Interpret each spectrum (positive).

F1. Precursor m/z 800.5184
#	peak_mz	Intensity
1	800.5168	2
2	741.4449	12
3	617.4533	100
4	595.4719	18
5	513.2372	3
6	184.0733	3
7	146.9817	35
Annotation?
Ion C44H76NNaO8P+, likely [M+Na]+ of C44H76NO8P; structure open. Class: Glycerophospholipids. Confidence 0.90. tR 15.9 min.
Peaks:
  m/z 146.9817 C2H5NaO4P+
  m/z 595.4719 C39H63O4+
  m/z 741.4449 C41H67NaO8P+ (loss of C3H9N)
  m/z 800.5168 precursor

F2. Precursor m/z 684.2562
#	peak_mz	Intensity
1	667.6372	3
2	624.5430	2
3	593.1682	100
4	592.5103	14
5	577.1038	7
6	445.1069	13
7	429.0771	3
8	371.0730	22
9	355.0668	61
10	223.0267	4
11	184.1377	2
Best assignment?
Reads as siloxane background ion. A better scan would help confirm this. Confidence 0.93. tR 16.5 min.

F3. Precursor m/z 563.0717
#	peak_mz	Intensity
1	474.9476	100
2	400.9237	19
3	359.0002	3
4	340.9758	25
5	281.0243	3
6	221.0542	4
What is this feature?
Reads as siloxane background ion. A better scan would help confirm this. Confidence 0.93. tR 17.2 min.

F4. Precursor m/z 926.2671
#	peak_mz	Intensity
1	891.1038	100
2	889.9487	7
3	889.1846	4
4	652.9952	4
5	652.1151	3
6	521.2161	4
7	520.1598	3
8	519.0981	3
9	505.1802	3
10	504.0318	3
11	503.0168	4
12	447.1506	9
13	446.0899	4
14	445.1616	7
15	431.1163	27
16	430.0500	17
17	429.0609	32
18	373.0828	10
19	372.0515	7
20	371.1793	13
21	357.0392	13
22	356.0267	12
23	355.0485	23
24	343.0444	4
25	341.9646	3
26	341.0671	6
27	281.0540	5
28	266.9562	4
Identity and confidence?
Reads as siloxane background ion. A better scan would help confirm this. Confidence 0.93. tR 17.5 min.

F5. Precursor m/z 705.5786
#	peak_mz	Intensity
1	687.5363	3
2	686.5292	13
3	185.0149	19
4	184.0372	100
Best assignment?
Tentative formulas, best first: C40H82O7P+ 0.12. tR 18.2 min.

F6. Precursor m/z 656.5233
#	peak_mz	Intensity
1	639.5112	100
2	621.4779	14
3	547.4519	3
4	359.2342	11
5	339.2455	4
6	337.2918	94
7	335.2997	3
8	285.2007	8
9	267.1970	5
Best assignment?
The ion is C41H70NO5+. A better scan would help confirm this. tR 19.6 min.

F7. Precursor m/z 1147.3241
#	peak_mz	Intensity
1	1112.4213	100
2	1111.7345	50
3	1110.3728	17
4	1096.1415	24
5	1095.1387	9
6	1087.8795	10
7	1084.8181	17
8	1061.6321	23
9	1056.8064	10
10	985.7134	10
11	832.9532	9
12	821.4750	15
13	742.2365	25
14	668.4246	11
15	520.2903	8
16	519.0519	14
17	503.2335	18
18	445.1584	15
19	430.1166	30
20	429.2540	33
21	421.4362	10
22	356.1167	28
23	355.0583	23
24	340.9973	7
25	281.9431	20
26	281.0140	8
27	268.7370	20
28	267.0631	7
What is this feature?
Best ion formula, uncertain: C54H60NaO26+. Some main peaks are unassigned, so the spectrum may be mixed. tR 21.4 min.

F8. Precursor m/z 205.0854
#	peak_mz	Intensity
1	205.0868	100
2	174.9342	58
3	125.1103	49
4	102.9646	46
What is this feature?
Best ion formula, uncertain: C12H13O3+. tR 23.3 min.

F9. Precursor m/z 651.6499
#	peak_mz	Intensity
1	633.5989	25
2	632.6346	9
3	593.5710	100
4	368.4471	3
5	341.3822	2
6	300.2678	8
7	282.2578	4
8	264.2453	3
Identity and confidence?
Reads as inorganic or metal-containing ion. A better scan would help confirm this. Confidence 0.78. tR 23.8 min.

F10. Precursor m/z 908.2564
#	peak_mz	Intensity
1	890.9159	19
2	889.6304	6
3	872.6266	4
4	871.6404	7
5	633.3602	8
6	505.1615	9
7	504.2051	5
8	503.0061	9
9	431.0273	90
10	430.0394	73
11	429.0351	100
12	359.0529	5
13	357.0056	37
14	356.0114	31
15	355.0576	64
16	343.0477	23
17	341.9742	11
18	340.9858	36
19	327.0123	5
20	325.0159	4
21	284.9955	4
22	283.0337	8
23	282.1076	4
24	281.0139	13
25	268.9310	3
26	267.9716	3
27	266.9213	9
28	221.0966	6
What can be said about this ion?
Reads as siloxane background ion. A better scan would help confirm this. Confidence 0.93. tR 24.1 min.

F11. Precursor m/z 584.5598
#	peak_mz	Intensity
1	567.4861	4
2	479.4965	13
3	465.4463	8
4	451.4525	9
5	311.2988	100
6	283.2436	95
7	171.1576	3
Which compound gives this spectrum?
Best ion formula, uncertain: C36H74NO4+. Some main peaks are unassigned, so the spectrum may be mixed. tR 25.5 min.

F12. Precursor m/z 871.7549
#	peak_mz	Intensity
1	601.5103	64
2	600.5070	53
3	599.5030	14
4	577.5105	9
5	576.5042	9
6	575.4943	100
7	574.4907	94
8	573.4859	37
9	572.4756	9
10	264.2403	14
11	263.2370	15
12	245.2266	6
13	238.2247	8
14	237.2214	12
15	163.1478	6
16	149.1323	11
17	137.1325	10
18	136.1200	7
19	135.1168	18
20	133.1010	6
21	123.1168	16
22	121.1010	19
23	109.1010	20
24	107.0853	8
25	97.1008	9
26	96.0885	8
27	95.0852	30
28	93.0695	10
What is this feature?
The ion is C55H100NO6+. The selected precursor is its M+1 isotope peak. tR 26.6 min.

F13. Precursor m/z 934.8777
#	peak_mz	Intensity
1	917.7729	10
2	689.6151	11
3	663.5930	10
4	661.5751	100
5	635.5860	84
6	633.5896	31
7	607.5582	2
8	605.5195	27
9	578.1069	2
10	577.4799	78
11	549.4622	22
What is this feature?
The ion is C59H116NO6+. Some main peaks are unassigned, so the spectrum may be mixed. tR 30.0 min.

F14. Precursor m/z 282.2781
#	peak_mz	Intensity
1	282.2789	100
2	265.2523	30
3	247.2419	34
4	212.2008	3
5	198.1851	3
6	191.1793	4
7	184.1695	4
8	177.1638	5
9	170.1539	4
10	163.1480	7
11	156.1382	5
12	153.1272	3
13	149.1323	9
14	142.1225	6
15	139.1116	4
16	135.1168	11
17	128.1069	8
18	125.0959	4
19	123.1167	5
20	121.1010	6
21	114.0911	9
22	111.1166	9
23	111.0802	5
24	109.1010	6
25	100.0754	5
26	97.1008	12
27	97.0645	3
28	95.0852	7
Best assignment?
Tentatively the lipid FA 18:1 amide (C18H35NO, [M+H]+). Confidence 0.61. tR 31.3 min.
Peaks:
  m/z 95.0852 C7H11+
  m/z 97.0645 C6H9O+
  m/z 97.1008 C7H13+
  m/z 100.0754 C5H10NO+
  m/z 109.1010 C8H13+
  m/z 111.0802 C7H11O+
  m/z 111.1166 C8H15+
  m/z 114.0911 C6H12NO+
  m/z 121.1010 C9H13+
  m/z 123.1167 C9H15+
  m/z 125.0959 C8H13O+
  m/z 128.1069 C7H14NO+
  m/z 135.1168 C10H15+
  m/z 139.1116 C9H15O+
  m/z 142.1225 C8H16NO+
  m/z 149.1323 C11H17+
  m/z 153.1272 C10H17O+
  m/z 156.1382 C9H18NO+
  m/z 170.1539 C10H20NO+
  m/z 184.1695 C11H22NO+ (loss of C7H14)
  m/z 198.1851 C12H24NO+ (loss of C6H12)
  m/z 212.2008 C13H26NO+ (loss of C5H10)
  m/z 247.2419 C18H31+ (loss of H2O + NH3)
  m/z 265.2523 C18H33O+ (loss of NH3)
  m/z 282.2789 precursor

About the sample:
Source: Homo sapiens
Sample metadata: extract: modified Folch chloroform/methanol; material: plasma; method: LC-MS positive mode, Orbitrap Velos, CSH column
Title: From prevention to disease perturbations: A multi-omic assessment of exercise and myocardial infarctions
